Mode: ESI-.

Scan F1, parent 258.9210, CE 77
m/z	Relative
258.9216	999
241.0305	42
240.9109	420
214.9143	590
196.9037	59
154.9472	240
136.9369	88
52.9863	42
Reads as inorganic or metal-containing ion. Confidence 0.80. Retention time: 445 s.

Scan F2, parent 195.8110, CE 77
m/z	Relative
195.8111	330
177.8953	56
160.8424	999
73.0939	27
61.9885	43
Reads as inorganic or metal-containing ion. Confidence 0.65. Retention time: 441 s.

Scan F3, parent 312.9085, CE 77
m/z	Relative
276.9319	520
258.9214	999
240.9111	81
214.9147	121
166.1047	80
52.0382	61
Probably not a sample metabolite as such: silver adduct ion, AgC8H4N3O2S-. Confidence 0.55. Retention time: 446 s.

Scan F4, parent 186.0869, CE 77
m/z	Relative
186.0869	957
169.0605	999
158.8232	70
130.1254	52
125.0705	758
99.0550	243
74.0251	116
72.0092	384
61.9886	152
Neutral losses: NH3 to 169.0605. No formula scored well. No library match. Retention time: 446 s.

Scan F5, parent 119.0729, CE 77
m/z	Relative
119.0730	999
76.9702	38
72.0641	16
Reads as inorganic or metal-containing ion. This scan alone may not settle the call. Confidence 0.78. Retention time: 443 s.

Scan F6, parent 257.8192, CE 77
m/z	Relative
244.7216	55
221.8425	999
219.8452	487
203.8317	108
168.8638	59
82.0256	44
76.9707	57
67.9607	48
Reads as inorganic or metal-containing ion. Confidence 0.80. Retention time: 438 s.

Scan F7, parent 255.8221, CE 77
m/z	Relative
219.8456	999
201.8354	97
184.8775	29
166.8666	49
Reads as inorganic or metal-containing ion. Confidence 0.80. Retention time: 438 s.

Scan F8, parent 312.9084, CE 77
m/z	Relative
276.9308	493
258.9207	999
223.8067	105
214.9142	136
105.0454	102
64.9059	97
Probably not a sample metabolite as such: silver adduct ion, AgC8H4N3O2S-. Confidence 0.55. Retention time: 442 s.

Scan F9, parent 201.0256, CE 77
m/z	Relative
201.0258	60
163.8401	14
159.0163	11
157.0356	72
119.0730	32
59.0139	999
Tentative formulas, best first: C5H13O4S2- (60% of fragment height). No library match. Retention time: 437 s.

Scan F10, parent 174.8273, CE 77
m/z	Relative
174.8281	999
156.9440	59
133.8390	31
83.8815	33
Reads as inorganic or metal-containing ion. This scan alone may not settle the call. Confidence 0.78. Retention time: 445 s.

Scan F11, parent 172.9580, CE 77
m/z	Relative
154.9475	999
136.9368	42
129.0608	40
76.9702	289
Reads as inorganic or metal-containing ion. This scan alone may not settle the call. Confidence 0.78. The spectrum may be mixed. Retention time: 446 s.

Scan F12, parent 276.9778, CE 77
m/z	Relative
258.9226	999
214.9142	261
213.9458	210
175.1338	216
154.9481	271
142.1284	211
Reads as inorganic or metal-containing ion. Confidence 0.65. Retention time: 443 s.

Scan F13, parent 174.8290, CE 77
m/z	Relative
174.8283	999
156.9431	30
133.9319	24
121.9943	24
Reads as inorganic or metal-containing ion. This scan alone may not settle the call. Confidence 0.78. Retention time: 442 s.

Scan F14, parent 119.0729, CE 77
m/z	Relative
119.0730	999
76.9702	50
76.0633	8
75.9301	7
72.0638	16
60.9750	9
Reads as inorganic or metal-containing ion. This scan alone may not settle the call. Confidence 0.78. Retention time: 439 s.

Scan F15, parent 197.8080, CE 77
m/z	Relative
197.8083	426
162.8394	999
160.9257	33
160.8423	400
Reads as inorganic or metal-containing ion. This scan alone may not settle the call. Confidence 0.78. Retention time: 445 s.

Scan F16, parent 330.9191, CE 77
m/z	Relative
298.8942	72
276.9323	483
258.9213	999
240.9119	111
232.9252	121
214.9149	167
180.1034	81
Reads as inorganic or metal-containing ion. Confidence 0.80. Retention time: 443 s.

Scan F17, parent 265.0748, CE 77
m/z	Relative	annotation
124.0222	272
96.9607	312	HO4S-
59.0141	999	C2H3O2-
58.9620	278
53.0382	290
52.9215	307
Ion formula probably C10H17O6S-. This scan alone may not settle the call. Confidence 0.84. Retention time: 439 s.

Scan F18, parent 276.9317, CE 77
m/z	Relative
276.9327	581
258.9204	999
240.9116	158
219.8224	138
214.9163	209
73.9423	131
Neutral losses: H2O to 258.9204. No formula scored well. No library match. The spectrum may be mixed. Retention time: 445 s.

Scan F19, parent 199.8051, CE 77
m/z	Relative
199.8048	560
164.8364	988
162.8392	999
Reads as inorganic or metal-containing ion. This scan alone may not settle the call. Confidence 0.76. Retention time: 445 s.

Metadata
Species: Escherichia coli
Acquired on: Thermo Orbitrap Exploris 240
Preparation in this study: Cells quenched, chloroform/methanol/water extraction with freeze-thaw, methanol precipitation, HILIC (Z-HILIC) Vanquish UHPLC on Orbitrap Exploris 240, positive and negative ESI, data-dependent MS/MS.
Strain: clinical isolate
Material: bacterial cell pellet
Treatment: untreated growth control
Time: 2 h
Sample metadata: timepoint: 2h
Study: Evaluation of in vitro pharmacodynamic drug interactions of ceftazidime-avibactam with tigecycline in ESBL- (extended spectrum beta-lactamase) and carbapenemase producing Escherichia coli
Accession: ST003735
